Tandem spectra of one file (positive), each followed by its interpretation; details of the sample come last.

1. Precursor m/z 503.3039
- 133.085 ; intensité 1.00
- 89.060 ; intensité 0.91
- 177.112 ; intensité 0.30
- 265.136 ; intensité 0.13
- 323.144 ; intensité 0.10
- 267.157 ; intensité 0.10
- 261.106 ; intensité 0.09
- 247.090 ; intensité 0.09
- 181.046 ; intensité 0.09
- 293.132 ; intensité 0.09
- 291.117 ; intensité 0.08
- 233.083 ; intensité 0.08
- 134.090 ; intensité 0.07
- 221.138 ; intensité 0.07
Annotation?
[M+H]+ of C22H46O12, probably undecaethylene glycol, OCCOCCOCCOCCOCCOCCOCCOCCOCCOCCOCCO. Class: Organooxygen compounds. This scan alone may not settle the call. Retention 193 s.
Candidates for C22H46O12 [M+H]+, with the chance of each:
  undecaethylene glycol, OCCOCCOCCOCCOCCOCCOCCOCCOCCOCCOCCO, p=79%
  not listed, p=21%
Peaks:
  89.060 C4H9O2+ (piece *CCOCCO)
  133.085 C6H13O3+ (piece *CCOCCOCCO)
  177.112 C8H17O4+ (piece *CCOCCOCCOCCO)
  221.138 C10H21O5+ (piece *CCOCCOCCOCCOCCO)
  233.083 C13H13O4+
  267.157 C15H23O4+

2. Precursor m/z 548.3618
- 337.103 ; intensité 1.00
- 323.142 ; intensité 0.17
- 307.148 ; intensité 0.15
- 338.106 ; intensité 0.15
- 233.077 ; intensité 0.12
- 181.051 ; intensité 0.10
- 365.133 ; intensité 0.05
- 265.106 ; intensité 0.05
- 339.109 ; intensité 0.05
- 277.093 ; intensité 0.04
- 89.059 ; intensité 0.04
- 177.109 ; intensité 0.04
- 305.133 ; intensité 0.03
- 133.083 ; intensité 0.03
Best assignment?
Best ion formula, uncertain: C24H54NO12+. This scan alone may not settle the call. Much of the strong signal is not assigned to this ion. Retention 194 s.

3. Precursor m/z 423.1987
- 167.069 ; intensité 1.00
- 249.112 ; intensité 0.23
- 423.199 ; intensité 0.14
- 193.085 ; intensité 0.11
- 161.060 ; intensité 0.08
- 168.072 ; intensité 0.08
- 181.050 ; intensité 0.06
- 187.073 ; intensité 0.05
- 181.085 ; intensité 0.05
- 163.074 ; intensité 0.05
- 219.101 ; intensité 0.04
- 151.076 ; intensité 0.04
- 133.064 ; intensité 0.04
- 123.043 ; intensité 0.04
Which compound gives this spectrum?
[M+H]+ of C22H30O8; best candidate, uncertain: 5,5'-Dimethoxysecoisolariciresinol, COc1cc(CC(CO)C(CO)Cc2cc(OC)c(O)c(OC)c2)cc(OC)c1O. Class: Dibenzylbutane lignans. Retention 197 s.
Candidates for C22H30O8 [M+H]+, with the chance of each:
  5,5'-Dimethoxysecoisolariciresinol, COc1cc(CC(CO)C(CO)Cc2cc(OC)c(O)c(OC)c2)cc(OC)c1O, p=63%
  not listed, p=37%
Peaks:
  123.043 C7H7O2+
  133.064 C9H9O+
  151.076 C9H11O2+
  161.060 C10H9O2+
  163.074 C10H11O2+
  167.069 C9H11O3+
  181.050 C9H9O4+
  181.085 C10H13O3+
  187.073 C12H11O2+
  193.085 C11H13O3+
  219.101 C13H15O3+
  249.112 C14H17O4+
  423.199 precursor

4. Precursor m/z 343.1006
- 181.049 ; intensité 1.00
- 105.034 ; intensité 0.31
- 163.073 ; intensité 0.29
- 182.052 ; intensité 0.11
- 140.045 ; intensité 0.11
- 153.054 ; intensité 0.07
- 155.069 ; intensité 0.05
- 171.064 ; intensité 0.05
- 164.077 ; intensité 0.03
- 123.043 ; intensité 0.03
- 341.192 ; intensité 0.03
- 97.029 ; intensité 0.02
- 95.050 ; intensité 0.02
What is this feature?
Tentatively COc1cc(C(=O)OCC2OC(O)C(O)C(O)C2O)cc(OC)c1O or a related isomer (C15H20O10, [M+H-H2O]+). Retention 198 s.
Candidates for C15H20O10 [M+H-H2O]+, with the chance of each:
  COc1cc(C(=O)OCC2OC(O)C(O)C(O)C2O)cc(OC)c1O, p=42%
  Benzoic acid + 1O, 2MeO, O-Hex, COc1cc(C(=O)OC2OC(CO)C(O)C(O)C2O)cc(OC)c1O, p=8%
  COc1cc(C(=O)OC2C(O)OC(CO)C(O)C2O)cc(OC)c1O, p=3%
  COc1cc(C(=O)OC2C(O)C(O)OC(CO)C2O)cc(OC)c1O (in silico), p=3%
  not listed, p=44%
Peaks:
  105.034 C7H5O+
  153.054 C8H9O3+
  155.069 C8H11O3+
  163.073 C10H11O2+
  171.064 C8H11O4+
  181.049 C9H9O4+

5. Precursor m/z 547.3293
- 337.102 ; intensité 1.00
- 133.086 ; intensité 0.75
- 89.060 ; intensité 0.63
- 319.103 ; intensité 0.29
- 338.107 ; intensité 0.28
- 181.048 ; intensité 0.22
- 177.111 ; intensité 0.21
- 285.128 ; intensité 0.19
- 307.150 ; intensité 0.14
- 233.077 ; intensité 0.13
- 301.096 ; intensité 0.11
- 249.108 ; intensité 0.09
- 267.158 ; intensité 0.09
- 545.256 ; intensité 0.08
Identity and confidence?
Ion formula C24H51O13+; adduct and structure open. Retention 199 s.

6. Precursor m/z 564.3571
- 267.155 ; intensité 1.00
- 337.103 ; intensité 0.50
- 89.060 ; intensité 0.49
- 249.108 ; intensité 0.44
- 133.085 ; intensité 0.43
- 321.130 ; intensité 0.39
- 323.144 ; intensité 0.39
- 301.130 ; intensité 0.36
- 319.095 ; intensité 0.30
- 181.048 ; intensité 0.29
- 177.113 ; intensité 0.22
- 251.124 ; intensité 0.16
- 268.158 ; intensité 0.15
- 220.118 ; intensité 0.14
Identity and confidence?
Ion formula C24H54NO13+; adduct and structure open. Much of the strong signal is not assigned to this ion. Retention 200 s.

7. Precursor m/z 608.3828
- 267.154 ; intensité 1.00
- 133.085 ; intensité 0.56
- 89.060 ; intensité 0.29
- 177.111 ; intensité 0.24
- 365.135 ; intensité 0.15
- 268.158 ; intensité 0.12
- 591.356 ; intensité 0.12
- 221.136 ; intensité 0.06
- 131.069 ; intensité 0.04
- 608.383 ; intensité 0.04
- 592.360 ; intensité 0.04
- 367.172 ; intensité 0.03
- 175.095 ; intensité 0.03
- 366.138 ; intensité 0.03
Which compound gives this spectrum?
Ion formula C26H58NO14+; adduct and structure open. Much of the strong signal is not assigned to this ion. Retention 203 s.

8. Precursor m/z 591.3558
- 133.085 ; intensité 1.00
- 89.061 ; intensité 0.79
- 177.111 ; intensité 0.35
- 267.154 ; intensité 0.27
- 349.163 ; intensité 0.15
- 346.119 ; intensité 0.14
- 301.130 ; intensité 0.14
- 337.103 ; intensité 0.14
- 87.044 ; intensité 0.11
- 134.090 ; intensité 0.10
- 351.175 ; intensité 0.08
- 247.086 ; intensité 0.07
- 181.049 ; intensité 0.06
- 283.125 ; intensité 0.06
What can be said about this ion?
[M+H]+ of C26H54O14, probably HO-PEG13-OH, OCCOCCOCCOCCOCCOCCOCCOCCOCCOCCOCCOCCOCCO. Class: Organooxygen compounds. Retention 204 s.
Candidates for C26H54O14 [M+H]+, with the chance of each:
  HO-PEG13-OH, OCCOCCOCCOCCOCCOCCOCCOCCOCCOCCOCCOCCOCCO, p=75%
  not listed, p=25%
Peaks:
  87.044 C4H7O2+
  89.061 C4H9O2+ (piece *CCOCCO)
  133.085 C6H13O3+ (piece *CCOCCOCCO)
  177.111 C8H17O4+ (piece *CCOCCOCCOCCO)
  181.049 C9H9O4+
  301.130 C14H21O7+

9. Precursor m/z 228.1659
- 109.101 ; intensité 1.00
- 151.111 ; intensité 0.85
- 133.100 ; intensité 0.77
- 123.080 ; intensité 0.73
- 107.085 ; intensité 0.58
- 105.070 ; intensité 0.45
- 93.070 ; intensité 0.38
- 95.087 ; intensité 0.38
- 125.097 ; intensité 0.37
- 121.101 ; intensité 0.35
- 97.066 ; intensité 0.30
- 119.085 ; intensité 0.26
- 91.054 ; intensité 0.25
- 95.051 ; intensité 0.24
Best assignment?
Ion C13H23O3+, likely [M+H]+ of C13H22O3; structure open. What was isolated is the M+1 isotope of that ion. Retention 205 s.

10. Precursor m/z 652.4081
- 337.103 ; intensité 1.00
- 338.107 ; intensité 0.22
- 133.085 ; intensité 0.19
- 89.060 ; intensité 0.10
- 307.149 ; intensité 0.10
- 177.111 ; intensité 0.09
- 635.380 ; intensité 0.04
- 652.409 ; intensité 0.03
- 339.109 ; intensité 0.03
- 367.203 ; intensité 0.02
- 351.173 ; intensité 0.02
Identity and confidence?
Best ion formula, uncertain: C28H62NO15+. Retention 209 s.

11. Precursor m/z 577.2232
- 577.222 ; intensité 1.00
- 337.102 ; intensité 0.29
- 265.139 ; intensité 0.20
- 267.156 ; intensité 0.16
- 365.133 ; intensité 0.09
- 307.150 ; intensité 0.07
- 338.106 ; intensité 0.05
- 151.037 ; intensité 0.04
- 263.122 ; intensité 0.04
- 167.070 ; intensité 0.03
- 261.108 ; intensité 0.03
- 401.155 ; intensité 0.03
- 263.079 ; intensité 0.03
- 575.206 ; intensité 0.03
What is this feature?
Tentatively Ssioriside, COc1cc(CC(CO)C(COC2OCC(O)C(O)C2O)Cc2cc(OC)c(O)c(OC)c2)cc(OC)c1O or a related isomer (C27H38O12, [M+Na]+). This ion alone may not settle the call. Retention 210 s.
Peaks:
  151.037 C6H8NaO3+
  167.070 C9H11O3+
  261.108 C13H18NaO4+
  263.122 C13H20NaO4+
  265.139 C13H22NaO4+
  337.102 C18H18NaO5+
  365.133 C20H22NaO5+
  577.222 precursor

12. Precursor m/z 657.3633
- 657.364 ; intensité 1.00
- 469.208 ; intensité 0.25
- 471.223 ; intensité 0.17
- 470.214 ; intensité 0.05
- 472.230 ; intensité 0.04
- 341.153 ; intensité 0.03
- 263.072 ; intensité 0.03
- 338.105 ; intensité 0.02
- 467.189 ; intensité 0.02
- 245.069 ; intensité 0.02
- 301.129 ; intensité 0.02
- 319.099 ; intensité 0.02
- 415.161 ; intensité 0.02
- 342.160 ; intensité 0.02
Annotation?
Best ion formula, uncertain: C28H58NaO15+. This ion alone may not settle the call. Retention 210 s.

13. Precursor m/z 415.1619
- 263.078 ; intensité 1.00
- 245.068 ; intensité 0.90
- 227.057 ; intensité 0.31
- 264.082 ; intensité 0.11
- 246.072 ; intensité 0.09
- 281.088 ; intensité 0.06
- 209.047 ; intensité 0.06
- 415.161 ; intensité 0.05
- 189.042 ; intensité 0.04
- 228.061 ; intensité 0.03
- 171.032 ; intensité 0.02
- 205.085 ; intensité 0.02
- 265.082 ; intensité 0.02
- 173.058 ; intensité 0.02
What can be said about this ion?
Best ion formula, uncertain: C19H27O10+. Possibly formed in the source. Retention 211 s.
Peaks:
  209.047 C10H9O5+
  227.057 C10H11O6+
  245.068 C10H13O7+
  263.078 C10H15O8+
  281.088 C10H17O9+
  415.161 precursor

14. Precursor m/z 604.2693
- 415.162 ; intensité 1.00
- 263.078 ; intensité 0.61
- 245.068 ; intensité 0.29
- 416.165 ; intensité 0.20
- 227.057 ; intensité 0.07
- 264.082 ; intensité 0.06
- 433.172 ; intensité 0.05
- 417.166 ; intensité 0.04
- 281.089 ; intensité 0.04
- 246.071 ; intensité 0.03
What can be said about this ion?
Ion C30H39N5NaO7+, likely [M+Na]+ of C30H39N5O7; structure open. This ion alone may not settle the call. Retention 213 s.

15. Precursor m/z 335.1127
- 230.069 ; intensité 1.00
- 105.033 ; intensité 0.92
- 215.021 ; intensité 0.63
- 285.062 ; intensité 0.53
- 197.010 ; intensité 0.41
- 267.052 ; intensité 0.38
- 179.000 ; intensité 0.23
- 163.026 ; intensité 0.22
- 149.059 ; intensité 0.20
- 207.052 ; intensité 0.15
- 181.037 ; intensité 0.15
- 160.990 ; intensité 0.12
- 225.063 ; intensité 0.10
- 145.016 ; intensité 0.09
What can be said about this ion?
Likely metal adduct ion. Retention 223 s.

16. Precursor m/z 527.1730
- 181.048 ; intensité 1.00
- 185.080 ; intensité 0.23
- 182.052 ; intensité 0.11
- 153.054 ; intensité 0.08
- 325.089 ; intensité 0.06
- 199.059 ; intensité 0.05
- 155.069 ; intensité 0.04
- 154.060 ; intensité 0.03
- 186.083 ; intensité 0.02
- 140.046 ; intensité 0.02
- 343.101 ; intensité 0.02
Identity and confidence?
Tentatively COc1cc(C(=O)OCC2OC(Oc3cc(OC)c(OC)c(OC)c3)C(O)C(O)C2O)cc(OC)c1O or a related isomer (C24H30O13, [M+H]+). Class: Tannins. Retention 224 s.
Candidates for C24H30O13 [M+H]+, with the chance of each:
  COc1cc(C(=O)OCC2OC(Oc3cc(OC)c(OC)c(OC)c3)C(O)C(O)C2O)cc(OC)c1O, p=12%
  COc1cc(OC)c(OC2OC(COC(=O)c3cc(OC)c(O)c(OC)c3)C(O)C(O)C2O)c(OC)c1 (in silico), p=4%
  not listed, p=84%
Peaks:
  153.054 C8H9O3+
  181.048 C9H9O4+
  185.080 C9H13O4+
  199.059 C9H11O5+
  325.089 C15H17O8+

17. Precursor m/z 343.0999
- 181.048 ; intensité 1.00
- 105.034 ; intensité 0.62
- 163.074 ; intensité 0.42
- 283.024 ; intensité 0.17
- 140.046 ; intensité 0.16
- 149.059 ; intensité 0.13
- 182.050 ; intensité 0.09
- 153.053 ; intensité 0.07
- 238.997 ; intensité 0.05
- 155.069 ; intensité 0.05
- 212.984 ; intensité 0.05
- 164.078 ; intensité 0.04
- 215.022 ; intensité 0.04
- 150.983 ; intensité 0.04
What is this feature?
Ion C15H19O9+, likely [M+H-H2O]+ of C15H20O10; structure open. This scan alone may not settle the call. Retention 224 s.
Candidates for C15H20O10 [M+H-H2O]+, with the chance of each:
  COc1cc(C(=O)OCC2OC(O)C(O)C(O)C2O)cc(OC)c1O, p=44%
  Benzoic acid + 1O, 2MeO, O-Hex, COc1cc(C(=O)OC2OC(CO)C(O)C(O)C2O)cc(OC)c1O, p=7%
  not listed, p=49%
Peaks:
  105.034 C7H5O+
  149.059 C9H9O2+
  153.053 C8H9O3+
  155.069 C8H11O3+
  163.074 C10H11O2+
  181.048 C9H9O4+

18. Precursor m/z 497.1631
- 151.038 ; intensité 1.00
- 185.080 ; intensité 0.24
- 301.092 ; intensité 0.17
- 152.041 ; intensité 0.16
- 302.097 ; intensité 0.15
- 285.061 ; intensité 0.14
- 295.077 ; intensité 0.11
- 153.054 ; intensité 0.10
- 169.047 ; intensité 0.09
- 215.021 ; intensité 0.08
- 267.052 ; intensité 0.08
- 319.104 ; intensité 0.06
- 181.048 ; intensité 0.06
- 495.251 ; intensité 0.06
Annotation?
Best ion formula, uncertain: C23H29O12+. This scan alone may not settle the call. Retention 228 s.
Candidates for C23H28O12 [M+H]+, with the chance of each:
  COc1cc(C(=O)OCC2OC(Oc3cc(OC)c(OC)c(OC)c3)C(O)C(O)C2O)ccc1O, p=11%
  not listed, p=89%
Peaks:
  151.038 C8H7O3+
  153.054 C8H9O3+
  169.047 C8H9O4+
  181.048 C9H9O4+
  185.080 C9H13O4+
  215.021 C8H7O7+
  267.052 C12H11O7+
  285.061 C12H13O8+
  295.077 C14H15O7+
  301.092 C13H17O8+
  319.104 C13H19O9+

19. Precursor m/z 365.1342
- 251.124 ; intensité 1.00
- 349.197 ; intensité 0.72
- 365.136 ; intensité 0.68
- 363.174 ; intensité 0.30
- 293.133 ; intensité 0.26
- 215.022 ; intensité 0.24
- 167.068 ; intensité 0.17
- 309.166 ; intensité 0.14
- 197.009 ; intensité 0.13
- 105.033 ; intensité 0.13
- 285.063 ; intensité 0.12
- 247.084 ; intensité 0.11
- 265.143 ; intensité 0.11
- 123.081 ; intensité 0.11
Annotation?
Best ion formula, uncertain: C20H22NaO5+. This scan alone may not settle the call. Retention 229 s.

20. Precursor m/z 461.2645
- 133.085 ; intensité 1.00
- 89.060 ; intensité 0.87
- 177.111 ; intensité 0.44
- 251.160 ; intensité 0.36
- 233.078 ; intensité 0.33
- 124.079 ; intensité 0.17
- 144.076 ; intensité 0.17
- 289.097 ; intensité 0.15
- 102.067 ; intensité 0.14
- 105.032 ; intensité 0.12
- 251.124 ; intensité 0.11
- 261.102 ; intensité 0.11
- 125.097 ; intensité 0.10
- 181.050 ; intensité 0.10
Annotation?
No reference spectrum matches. Formula candidates: C25H37N2O6+ (92% of fragment height). Small ions: 89.060 C4H9O2+. Retention 229 s.

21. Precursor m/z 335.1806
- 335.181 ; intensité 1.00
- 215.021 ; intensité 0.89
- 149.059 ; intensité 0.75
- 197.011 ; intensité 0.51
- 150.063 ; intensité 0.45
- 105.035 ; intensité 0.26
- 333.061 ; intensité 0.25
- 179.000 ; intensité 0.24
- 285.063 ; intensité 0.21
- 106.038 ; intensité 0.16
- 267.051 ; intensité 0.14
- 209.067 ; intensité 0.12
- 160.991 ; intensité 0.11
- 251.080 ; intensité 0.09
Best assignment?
Best ion formula, uncertain: C17H28NaO5+. This ion alone may not settle the call. Much of the strong signal is not assigned to this ion. Retention 231 s.

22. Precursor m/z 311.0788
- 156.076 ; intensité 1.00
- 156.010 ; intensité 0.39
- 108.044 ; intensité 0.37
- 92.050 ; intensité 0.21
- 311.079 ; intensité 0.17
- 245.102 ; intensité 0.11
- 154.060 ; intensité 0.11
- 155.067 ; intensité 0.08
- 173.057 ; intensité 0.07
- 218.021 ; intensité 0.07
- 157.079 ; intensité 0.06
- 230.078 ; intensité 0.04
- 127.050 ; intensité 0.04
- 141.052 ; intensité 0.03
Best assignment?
[M+H]+ of C12H14N4O4S, probably Sulfadimethoxine, COc1cc(NS(=O)(=O)c2ccc(N)cc2)nc(OC)n1. Class: Benzene and substituted derivatives. Retention 232 s.
Candidates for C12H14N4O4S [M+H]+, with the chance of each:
  Sulfadimethoxine, COc1cc(NS(=O)(=O)c2ccc(N)cc2)nc(OC)n1, p=79%
  sulphamoprine, COc1cc(OC)nc(NS(=O)(=O)c2ccc(N)cc2)n1, p=9%
  Sulfadoxine, COc1ncnc(NS(=O)(=O)c2ccc(N)cc2)c1OC, p=5%
  not listed, p=7%
Peaks:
  92.050 C6H6N+ (piece *c1ccc(N)cc1)
  108.044 C6H6NO+
  154.060 C6H8N3O2+ (piece *Nc1cc(OC)nc(OC)n1)
  156.010 C6H6NO2S+ (piece *S(=O)(=O)c1ccc(N)cc1)
  156.076 C6H10N3O2+ (piece *Nc1cc(OC)nc(OC)n1)
  173.057 C6H9N2O4+
  245.102 C12H13N4O2+
  311.079 precursor

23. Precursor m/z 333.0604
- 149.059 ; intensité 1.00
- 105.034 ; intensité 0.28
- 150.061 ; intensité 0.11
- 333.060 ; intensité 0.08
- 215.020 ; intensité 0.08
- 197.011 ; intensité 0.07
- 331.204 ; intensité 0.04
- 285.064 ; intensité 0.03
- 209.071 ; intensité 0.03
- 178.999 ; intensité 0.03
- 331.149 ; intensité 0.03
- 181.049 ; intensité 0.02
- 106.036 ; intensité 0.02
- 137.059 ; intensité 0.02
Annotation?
[M+Na]+ of C12H14N4O4S, probably Sulfadimethoxine, COc1cc(NS(=O)(=O)c2ccc(N)cc2)nc(OC)n1. Class: Benzene and substituted derivatives. This ion alone may not settle the call. Retention 232 s.
Peaks:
  105.034 C7H5O+
  333.060 precursor

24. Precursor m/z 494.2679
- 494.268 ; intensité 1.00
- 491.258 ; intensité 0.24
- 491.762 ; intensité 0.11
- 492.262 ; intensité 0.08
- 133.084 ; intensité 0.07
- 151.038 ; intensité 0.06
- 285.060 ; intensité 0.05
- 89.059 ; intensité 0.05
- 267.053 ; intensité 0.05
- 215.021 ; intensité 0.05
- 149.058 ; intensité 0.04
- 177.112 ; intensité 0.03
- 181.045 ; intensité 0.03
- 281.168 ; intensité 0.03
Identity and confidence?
Best ion formula, uncertain: C24H41NNaO8+. This ion alone may not settle the call. Retention 233 s.

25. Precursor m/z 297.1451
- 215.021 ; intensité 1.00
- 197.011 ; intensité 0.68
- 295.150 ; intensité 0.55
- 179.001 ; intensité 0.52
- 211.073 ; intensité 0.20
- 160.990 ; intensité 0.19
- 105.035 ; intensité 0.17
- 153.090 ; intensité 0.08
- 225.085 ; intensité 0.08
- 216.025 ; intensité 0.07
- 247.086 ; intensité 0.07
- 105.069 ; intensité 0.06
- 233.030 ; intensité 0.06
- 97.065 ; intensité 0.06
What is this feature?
Ion formula C19H21O3+; adduct and structure open. This scan alone may not settle the call. Much of the strong signal is not assigned to this ion. Retention 235 s.

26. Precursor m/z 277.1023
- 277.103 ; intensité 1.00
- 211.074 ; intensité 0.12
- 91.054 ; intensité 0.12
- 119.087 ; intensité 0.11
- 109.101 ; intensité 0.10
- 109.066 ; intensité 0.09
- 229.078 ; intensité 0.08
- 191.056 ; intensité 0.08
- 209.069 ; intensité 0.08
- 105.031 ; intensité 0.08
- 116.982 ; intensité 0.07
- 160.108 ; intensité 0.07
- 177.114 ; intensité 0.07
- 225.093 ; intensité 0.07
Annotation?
Best ion formula, uncertain: C13H18NaO5+. This scan alone may not settle the call. Retention 235 s.
Peaks:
  91.054 C7H7+
  105.031 C5H6NaO+
  109.066 C7H9O+
  109.101 C8H13+
  116.982 C3HO5+
  119.087 C9H11+
  277.103 precursor

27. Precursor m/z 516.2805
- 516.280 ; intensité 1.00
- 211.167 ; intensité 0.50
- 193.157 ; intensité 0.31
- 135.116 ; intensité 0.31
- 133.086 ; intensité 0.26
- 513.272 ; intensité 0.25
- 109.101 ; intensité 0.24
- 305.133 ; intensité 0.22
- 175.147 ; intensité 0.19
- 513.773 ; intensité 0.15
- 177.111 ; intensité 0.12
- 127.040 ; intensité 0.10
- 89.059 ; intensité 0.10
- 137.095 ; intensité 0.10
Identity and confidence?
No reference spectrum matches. No confident formula. Small ions: 89.059 C4H9O2+. Retention 236 s.

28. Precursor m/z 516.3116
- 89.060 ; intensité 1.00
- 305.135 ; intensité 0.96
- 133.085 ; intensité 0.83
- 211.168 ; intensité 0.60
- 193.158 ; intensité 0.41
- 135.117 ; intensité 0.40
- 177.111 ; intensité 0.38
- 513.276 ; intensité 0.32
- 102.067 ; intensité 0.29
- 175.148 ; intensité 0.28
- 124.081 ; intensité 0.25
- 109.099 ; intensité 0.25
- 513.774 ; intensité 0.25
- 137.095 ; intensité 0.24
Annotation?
Best ion formula, uncertain: C26H46NO9+. This scan alone may not settle the call. Retention 237 s.
Peaks:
  89.060 C4H9O2+
  109.099 C8H13+
  133.085 C6H13O3+
  135.117 C10H15+
  137.095 C9H13O+
  175.148 C13H19+
  177.111 C8H17O4+
  193.158 C13H21O+
  211.168 C13H23O2+

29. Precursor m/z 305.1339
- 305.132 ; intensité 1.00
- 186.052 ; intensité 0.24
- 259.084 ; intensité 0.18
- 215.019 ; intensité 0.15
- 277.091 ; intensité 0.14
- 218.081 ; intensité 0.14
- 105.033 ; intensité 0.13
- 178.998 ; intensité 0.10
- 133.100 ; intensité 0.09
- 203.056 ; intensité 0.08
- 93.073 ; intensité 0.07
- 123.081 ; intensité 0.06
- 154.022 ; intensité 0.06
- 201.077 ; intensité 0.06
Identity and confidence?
Best ion formula, uncertain: C15H22NaO5+. This scan alone may not settle the call. Retention 239 s.

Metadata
Organism or sample type: Homo sapiens
Acquired on: maXis
Preparation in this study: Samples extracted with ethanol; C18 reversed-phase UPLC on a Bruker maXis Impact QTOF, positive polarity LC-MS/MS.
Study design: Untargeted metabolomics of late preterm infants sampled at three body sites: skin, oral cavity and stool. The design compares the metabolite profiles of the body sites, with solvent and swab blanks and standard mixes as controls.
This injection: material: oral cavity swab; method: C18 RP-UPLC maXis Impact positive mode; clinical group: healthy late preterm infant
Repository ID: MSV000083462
